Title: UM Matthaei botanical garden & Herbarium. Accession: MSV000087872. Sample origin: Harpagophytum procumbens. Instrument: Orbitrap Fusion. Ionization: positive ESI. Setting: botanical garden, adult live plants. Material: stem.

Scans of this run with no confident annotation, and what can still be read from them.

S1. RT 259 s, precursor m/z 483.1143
Other peaks (below 20%): 127.0392 [C6H7O3+] / 145.0494 [C6H9O4+] / 149.0237 [C8H5O3+] / 247.0603 [C13H11O5+]. Main peaks (above 20% of base peak): 85.0290 [C4H5O2+] / 153.0184 [C7H5O4+] / 195.0291 [C9H7O5+] / 275.0552 [C14H11O6+] / 303.0505 [C15H11O7+] / 321.0608 [C15H13O8+].
Which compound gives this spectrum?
[M+H]+ of C21H22O13; a weak lead is O=C1c2c(O)cc(OC3OC(CO)C(O)C(O)C3O)cc2OC(c2cc(O)c(O)c(O)c2)C1O or something close to it. Class: Flavonoids. Confidence 0.52.

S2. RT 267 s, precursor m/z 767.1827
Other peaks (below 20%): 85.0292 [C4H5O2+] / 231.0653 [C13H11O4+] / 269.0447 [C15H9O5+] / 317.0300 [C15H9O8+] / 435.1088 [C24H19O8+] / 461.0874. Main peaks (above 20% of base peak): 153.0184 [C7H5O4+] / 271.0600 [C15H11O5+] / 297.0397 [C16H9O6+] / 423.0713 [C22H15O9+].
Which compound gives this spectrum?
Ion formula probably C37H35O18+. Confidence 0.66.

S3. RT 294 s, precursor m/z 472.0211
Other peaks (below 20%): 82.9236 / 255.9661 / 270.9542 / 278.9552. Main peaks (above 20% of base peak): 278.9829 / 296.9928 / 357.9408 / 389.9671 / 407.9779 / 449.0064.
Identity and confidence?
Reads as inorganic or metal-containing ion. Confidence 0.80.

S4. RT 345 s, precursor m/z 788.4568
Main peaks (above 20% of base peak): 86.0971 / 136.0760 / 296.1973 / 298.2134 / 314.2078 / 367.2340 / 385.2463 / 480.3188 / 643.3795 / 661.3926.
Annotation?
By mass alone: 136.0760 C8H10NO+, 86.0971 C5H12N+. Often a marker: 136.0760 (tyrosine immonium), 86.0971 (leucine or isoleucine immonium); isomers are possible.

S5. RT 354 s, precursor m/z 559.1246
Other peaks (below 20%): 231.0647 [C13H11O4+] / 269.0448 [C15H9O5+] / 317.0301 [C15H9O8+] / 387.0877 / 389.1011 [C23H17O6+] / 415.0825. Main peaks (above 20% of base peak): 153.0184 [C7H5O4+] / 271.0601 [C15H11O5+] / 297.0396 [C16H9O6+] / 423.0711 [C22H15O9+].
Best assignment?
[M+H]+ of C30H22O11; probably Garcinia biflavonoid 1, O=C1c2c(O)cc(O)c(C3C(=O)c4c(O)cc(O)cc4OC3c3ccc(O)cc3)c2OC(c2ccc(O)cc2)C1O or a near isomer. Confidence 0.73.
Possible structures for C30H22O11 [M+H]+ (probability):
27% Garcinia biflavonoid 1, O=C1c2c(O)cc(O)c(C3C(=O)c4c(O)cc(O)cc4OC3c3ccc(O)cc3)c2OC(c2ccc(O)cc2)C1O
16% O=C1CC(c2ccc(O)c(O)c2)Oc2c1c(O)cc(O)c2C1C(=O)c2c(O)cc(O)cc2OC1c1ccc(O)cc1
4% O=C1c2c(O)cc(O)cc2OC(c2ccc(O)cc2)C1c1c(O)cc2c(c1O)C(=O)C(O)(Cc1ccc(O)cc1)O2
3% O=C(C(O)=Cc1ccc(O)cc1)c1c(O)cc(O)c(C2C(=O)c3c(O)cc(O)cc3OC2c2ccc(O)cc2)c1O
50% other

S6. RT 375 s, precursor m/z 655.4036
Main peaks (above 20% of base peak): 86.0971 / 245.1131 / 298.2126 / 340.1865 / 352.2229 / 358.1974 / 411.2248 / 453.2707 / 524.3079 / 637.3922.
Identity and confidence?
Precursor loses H2O to 637.3922. By mass alone: 86.0971 C5H12N+. Often a marker: 86.0971 (leucine or isoleucine immonium); isomers are possible.

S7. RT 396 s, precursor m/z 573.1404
Other peaks (below 20%): 231.0654 [C13H11O4+] / 269.0440 [C15H9O5+] / 317.0296 / 419.1130 / 421.1306 [C24H21O7+] / 447.1075. Main peaks (above 20% of base peak): 153.0184 [C7H5O4+] / 271.0603 [C15H11O5+] / 297.0395 [C16H9O6+] / 423.0711 [C22H15O9+].
Annotation?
[M+H]+ of C31H24O11; a weak lead is COc1ccc(C2CC(=O)c3c(O)cc(O)c(C4C(=O)c5c(O)cc(O)cc5OC4c4ccc(O)cc4)c3O2)cc1O or something close to it. Class: Flavonoids. Confidence 0.52.
Possible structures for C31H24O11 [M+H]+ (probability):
35% COc1ccc(C2CC(=O)c3c(O)cc(O)c(C4C(=O)c5c(O)cc(O)cc5OC4c4ccc(O)cc4)c3O2)cc1O
65% other

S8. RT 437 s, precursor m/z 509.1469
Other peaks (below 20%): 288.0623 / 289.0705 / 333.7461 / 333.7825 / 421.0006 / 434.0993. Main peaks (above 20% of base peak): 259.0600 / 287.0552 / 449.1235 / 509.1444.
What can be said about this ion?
Candidate ion formulas, none certain: C27H25O10+ (77% of fragment height).

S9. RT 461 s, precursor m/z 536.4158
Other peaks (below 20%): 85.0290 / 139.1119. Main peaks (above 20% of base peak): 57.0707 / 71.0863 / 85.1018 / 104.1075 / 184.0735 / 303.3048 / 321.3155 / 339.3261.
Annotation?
By mass alone: 139.1119 C9H15O+, 104.1075 C5H14NO+, 85.1018 C6H13+, 85.0290 C4H5O2+, 71.0863 C5H11+, 57.0707 C4H9+. Often a marker: 104.1075 (choline); isomers are possible.

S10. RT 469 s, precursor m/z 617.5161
Other peaks (below 20%): 81.0705 [C6H9+] / 83.0863 [C6H11+] / 95.0861 [C7H11+] / 109.1017 [C8H13+] / 121.1018 [C9H13+] / 261.2206 [C18H29O+] / 335.2586 [C21H35O3+] / 339.2905 [C21H39O3+] / 599.5026 [C39H67O4+ loss of H2O]. Main peaks (above 20% of base peak): 617.5145 [precursor].
Identity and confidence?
Ion formula probably C39H69O5+. Confidence 0.70.

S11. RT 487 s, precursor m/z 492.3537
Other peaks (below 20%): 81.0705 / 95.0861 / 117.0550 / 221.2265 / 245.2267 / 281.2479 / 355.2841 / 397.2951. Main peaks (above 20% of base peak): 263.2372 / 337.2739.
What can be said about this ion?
Composition C25H50NO8+; not identified further. Some main peaks are unassigned, so the spectrum may be mixed.

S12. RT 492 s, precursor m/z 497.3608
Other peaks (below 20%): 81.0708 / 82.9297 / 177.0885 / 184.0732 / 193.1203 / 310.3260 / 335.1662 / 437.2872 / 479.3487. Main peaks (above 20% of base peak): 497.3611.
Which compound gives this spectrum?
By mass alone: 81.0708 C6H9+.

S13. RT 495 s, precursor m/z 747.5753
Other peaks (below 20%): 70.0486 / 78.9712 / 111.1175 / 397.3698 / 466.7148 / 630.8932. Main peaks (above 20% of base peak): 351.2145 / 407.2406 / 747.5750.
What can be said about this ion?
Candidate ion formulas, none certain: C43H80NaO8+ (77% of fragment height); C40H79N2O10+ (77% of fragment height).
